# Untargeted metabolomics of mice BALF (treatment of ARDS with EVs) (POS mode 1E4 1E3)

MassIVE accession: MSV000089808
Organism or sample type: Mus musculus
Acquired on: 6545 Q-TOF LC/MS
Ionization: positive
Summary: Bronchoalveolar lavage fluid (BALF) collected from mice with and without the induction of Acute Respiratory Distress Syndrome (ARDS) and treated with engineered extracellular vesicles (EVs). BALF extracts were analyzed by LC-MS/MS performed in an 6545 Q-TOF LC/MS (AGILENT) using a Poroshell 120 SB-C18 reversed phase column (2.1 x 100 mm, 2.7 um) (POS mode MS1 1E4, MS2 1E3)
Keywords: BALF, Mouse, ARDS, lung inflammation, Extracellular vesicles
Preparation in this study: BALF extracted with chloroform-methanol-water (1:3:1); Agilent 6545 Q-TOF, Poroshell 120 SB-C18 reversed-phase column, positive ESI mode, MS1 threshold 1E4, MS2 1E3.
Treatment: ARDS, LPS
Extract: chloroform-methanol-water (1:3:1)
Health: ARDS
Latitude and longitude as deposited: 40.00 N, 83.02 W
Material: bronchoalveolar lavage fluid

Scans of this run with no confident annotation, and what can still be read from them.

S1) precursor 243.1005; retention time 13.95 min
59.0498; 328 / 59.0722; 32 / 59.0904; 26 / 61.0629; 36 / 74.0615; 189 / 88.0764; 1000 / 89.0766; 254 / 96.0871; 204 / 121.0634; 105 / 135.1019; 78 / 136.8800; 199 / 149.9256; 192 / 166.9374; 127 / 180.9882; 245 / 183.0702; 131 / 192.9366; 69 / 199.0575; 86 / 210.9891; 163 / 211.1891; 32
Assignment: Best ion formula, uncertain: C13H16NaO3+. Another ion of the same compound would help confirm this. Much of the strong signal is not assigned to this ion.

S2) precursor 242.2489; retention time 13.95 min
57.0706; 155 <C4H9+ (C11H23NO lost)> / 83.0867; 58 <C6H11+ (C9H21NO lost)> / 88.0398; 57 / 88.0518; 68 / 88.0762; 1000 <C4H10NO+ (C11H22 lost)> / 110.0687; 56 / 178.8814; 53 / 179.9580; 42 / 198.2233; 37 / 209.0940; 21 / 242.2496; 427 <C15H32NO+ precursor>
Assignment: Ion C15H32NO+, likely [M+H]+ of C15H31NO; structure open. This scan alone may not settle the call. (p = 0.84).
Ranked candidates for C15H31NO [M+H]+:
N-(9-methyldecyl)butanamide, CCCC(=O)NCCCCCCCCC(C)C (0.05)
Pentadecanamide, CCCCCCCCCCCCCCC(N)=O (0.05)
other (0.90)

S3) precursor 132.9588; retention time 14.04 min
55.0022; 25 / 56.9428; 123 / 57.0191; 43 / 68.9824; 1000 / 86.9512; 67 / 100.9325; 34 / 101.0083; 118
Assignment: Likely inorganic or metal-containing ion. (p = 0.80)

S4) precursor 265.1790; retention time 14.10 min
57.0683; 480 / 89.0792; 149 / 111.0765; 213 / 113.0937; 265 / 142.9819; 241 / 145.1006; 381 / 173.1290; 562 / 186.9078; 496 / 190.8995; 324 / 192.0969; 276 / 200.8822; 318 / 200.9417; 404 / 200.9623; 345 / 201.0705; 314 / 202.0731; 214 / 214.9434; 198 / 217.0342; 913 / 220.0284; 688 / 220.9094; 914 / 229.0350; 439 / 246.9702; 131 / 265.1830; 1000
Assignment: No formula scored well. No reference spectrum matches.

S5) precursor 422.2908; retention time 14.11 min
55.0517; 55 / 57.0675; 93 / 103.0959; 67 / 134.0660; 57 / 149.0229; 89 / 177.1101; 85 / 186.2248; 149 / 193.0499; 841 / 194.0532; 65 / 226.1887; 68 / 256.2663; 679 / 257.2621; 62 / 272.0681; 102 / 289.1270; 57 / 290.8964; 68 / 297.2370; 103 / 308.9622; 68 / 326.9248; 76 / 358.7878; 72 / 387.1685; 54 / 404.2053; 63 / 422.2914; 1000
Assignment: Best ion formula, uncertain: C24H40NO5+.

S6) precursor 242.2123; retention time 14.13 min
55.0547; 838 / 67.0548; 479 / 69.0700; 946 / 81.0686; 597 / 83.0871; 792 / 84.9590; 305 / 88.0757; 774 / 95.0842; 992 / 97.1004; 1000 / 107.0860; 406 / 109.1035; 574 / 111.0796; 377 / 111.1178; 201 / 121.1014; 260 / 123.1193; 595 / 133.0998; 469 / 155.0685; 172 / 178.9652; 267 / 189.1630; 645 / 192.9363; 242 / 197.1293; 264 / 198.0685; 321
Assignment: The ion is C14H28NO2+. This scan alone may not settle the call.

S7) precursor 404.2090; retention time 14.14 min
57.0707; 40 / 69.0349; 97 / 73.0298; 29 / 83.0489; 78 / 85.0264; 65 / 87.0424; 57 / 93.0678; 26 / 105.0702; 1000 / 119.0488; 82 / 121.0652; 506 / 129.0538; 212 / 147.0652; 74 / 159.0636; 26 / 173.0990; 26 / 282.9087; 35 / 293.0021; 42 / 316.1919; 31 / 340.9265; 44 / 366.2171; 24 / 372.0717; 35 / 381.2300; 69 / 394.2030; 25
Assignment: No formula scored well. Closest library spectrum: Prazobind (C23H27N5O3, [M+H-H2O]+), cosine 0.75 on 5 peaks; too weak to name it.

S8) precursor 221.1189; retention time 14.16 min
57.0337; 307 <C3H5O+ (C10H12O2 lost)> / 84.9575; 177 / 90.9027; 156 / 90.9740; 138 / 105.0342; 1000 <C7H5O+ (C6H12O2 lost)> / 106.0377; 70 / 111.0790; 103 / 156.9660; 75 / 157.9646; 25 / 163.0741; 247 / 175.1455; 130 / 188.9088; 117 / 188.9713; 25 / 203.1835; 78 / 208.0150; 38
Assignment: Best ion formula, uncertain: C13H17O3+. This scan alone may not settle the call. (p = 0.89)

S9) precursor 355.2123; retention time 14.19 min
57.0690; 35 / 89.0604; 42 <C4H9O2+> / 139.1120; 27 / 165.0848; 65 / 171.0628; 59 <C6H12NaO4+ (C11H20O2 lost)> / 215.0734; 33 / 223.0958; 33 / 225.0824; 50 / 232.9542; 34 / 251.1469; 50 / 258.9119; 52 / 274.9432; 32 / 277.1691; 31 / 280.9560; 37 / 286.9803; 49 / 297.0060; 65 / 304.9259; 43 / 309.1901; 32 / 309.9211; 30 / 323.1839; 1000 <C16H28NaO5+ (CH4O lost)> / 337.1984; 170 <C17H30NaO5+ (H2O lost)> / 355.2102; 127 <C17H32NaO6+ precursor>
Assignment: Best ion formula, uncertain: C17H32NaO6+. This scan alone may not settle the call. (p = 0.67)

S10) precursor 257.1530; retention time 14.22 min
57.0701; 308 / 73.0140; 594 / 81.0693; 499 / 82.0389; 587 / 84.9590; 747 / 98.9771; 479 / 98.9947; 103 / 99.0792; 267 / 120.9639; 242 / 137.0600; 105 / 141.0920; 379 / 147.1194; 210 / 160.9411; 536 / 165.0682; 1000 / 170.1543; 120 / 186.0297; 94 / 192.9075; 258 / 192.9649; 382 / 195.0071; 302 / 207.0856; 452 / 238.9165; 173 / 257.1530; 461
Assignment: No formula scored well. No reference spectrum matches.

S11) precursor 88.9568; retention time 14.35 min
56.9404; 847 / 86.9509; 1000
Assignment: Likely inorganic or metal-containing ion. (p = 0.80)

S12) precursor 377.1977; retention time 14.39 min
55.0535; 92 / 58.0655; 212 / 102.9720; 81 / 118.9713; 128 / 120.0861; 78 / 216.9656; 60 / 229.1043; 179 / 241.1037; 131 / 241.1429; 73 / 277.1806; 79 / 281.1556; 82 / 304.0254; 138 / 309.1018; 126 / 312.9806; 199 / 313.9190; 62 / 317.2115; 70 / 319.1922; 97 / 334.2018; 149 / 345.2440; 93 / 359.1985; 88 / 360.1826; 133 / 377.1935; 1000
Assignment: No formula scored well. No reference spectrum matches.

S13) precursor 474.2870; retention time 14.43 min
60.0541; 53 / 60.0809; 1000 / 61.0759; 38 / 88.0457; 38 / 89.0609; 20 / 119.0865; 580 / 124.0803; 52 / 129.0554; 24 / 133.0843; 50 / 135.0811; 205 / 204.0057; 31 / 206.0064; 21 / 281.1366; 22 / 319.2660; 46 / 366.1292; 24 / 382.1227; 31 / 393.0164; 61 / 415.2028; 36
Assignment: No formula scored well. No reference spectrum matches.

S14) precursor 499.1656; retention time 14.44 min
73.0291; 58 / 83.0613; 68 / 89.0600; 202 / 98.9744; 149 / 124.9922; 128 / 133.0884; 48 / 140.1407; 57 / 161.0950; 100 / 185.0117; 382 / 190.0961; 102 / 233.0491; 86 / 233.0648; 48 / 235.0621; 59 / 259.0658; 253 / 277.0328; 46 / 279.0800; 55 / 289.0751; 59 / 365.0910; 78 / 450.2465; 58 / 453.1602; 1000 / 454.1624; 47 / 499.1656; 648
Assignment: Losses from the precursor: CH2O2 to 453.1602. Candidate ion formulas, none certain: C24H27N4O6S+ (score 0.08, explains 90%). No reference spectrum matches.

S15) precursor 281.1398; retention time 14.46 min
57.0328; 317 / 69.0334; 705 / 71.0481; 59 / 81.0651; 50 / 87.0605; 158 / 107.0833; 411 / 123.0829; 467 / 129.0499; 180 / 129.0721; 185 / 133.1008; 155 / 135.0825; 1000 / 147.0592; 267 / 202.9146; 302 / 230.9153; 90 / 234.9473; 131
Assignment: The ion is C15H21O5+. This scan alone may not settle the call. Much of the strong signal is not assigned to this ion.

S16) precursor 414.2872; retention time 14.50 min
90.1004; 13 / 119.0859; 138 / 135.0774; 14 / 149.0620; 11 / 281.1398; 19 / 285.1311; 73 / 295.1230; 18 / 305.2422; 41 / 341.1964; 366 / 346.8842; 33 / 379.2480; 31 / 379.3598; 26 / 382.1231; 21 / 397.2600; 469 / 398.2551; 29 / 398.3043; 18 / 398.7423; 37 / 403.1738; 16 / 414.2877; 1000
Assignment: Losses from the precursor: NH3 to 397.2600. Candidate ion formulas, none certain: C22H40NO6+ (score 0.74, explains 48%). If right, neutral C22H36O6, [M+NH4]+. Under C22H40NO6+: assigned ions: 398.2551 C21H36NO6+, 397.2600 C22H37O6+, 379.2480 C22H35O5+, 341.1964 C18H29O6+, 119.0859 C9H11+. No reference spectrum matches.

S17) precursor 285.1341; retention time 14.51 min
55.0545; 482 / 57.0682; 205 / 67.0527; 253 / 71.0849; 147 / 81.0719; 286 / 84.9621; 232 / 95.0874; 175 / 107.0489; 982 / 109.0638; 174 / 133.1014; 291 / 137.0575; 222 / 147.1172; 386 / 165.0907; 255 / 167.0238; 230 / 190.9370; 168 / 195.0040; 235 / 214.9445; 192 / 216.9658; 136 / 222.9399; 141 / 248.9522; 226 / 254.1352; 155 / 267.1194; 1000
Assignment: Best ion formula, uncertain: C14H21O6+.

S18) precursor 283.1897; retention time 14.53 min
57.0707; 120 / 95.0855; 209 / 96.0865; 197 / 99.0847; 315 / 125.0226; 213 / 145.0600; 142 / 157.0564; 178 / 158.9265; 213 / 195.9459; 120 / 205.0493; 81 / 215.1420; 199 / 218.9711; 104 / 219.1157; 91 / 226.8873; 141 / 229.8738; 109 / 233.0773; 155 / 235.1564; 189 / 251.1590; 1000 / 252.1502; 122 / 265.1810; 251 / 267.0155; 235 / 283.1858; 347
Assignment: No formula scored well. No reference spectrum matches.

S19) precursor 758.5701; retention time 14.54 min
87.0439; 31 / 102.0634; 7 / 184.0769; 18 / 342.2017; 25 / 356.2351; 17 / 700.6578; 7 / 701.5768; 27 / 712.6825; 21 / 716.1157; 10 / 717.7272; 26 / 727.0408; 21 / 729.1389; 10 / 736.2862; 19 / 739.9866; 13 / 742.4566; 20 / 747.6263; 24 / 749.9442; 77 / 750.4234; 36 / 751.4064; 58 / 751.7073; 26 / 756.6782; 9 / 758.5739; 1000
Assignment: Best ion formula, uncertain: C42H81NO8P+.

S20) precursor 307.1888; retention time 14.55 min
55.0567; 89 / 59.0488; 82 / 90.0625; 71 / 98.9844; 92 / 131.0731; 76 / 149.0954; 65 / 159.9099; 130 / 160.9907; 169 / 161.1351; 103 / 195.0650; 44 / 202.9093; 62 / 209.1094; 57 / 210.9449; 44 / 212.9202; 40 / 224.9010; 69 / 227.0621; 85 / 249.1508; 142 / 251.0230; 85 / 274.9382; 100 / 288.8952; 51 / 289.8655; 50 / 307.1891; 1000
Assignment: No formula scored well. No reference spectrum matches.

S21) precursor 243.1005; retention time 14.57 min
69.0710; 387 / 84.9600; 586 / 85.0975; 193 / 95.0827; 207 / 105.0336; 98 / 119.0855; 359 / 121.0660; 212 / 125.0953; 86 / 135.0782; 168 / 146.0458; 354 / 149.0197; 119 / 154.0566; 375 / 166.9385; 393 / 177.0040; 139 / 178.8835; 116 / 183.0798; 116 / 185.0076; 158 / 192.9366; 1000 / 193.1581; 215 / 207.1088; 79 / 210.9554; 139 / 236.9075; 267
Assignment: Losses from the precursor: C2H4O2 to 183.0798. No formula scored well. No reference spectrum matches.

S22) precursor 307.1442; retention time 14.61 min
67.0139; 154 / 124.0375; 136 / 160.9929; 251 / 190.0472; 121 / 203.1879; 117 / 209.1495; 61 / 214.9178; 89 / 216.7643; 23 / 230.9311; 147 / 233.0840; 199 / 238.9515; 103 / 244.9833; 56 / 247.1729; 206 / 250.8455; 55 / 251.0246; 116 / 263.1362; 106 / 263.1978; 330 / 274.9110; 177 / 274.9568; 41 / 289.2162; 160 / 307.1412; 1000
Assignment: The ion is C17H20N2NaO2+. Another ion of the same compound would help confirm this.
